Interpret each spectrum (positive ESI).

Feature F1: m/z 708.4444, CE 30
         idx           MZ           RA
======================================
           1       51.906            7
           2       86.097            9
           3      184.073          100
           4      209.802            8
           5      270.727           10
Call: Low-mass fragments fit 86.097 C5H12N+. Candidate ion formulas, none certain: C35H67NO11P+ 0.22. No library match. RT = 1.0 min

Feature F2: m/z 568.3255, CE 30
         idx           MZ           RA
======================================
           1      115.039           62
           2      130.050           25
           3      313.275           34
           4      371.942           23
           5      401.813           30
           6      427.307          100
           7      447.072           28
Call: Tentatively the lipid PE 21:1;O2 (C26H50NO10P, [M+H]+). RT = 1.1 min.
Fragment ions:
- 427.307: C24H43O6+ (loss of C2H8NO4P)
- 313.275: C19H37O3+
- 130.050: C5H8NO3+
- 115.039: C5H7O3+

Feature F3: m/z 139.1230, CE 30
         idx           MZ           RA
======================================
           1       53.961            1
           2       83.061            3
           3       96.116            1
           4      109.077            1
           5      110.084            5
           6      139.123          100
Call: Likely formula C8H14N2 ([M+H]+, ion C8H15N2+). RT = 1.1 min.
Fragment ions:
- 139.123: C8H15N2+ (precursor)
- 109.077: C6H9N2+ (loss of C2H6)
- 83.061: C4H7N2+ (loss of C4H8)

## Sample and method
Sample origin: Homo sapiens
Mass spectrometer: Thermo Q Exactive Orbitrap
Study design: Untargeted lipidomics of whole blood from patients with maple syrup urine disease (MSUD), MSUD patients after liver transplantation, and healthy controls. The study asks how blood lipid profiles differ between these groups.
Material: whole blood
Clinical group: healthy control
Method: reversed-phase C18, positive mode
Extract: methanol
Sample: disease state: Healthy control
Project: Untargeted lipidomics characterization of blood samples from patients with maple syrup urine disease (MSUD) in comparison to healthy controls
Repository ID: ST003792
